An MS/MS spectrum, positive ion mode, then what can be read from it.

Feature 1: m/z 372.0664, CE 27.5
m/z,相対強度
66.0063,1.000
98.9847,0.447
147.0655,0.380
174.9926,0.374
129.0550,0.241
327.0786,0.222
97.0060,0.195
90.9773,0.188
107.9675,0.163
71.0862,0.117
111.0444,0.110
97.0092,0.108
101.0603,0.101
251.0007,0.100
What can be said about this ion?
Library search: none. Formula: undetermined. Fragments with one fitting formula: 147.0655 C6H11O4+, 129.0550 C6H9O3+, 111.0444 C6H7O2+, 101.0603 C5H9O2+. The spectrum may be mixed. Retention 7.9 min.

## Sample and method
Organism or sample type: Homo sapiens
MS platform: Thermo Q Exactive Orbitrap
This injection: time: day 19; method: ACN phase; reversed phase C18; positive mode; material: Adipocyte spheroids; strain: TERT-hWA; treatment: adipogenic differentiation cocktail; extract: ACN phase
Study: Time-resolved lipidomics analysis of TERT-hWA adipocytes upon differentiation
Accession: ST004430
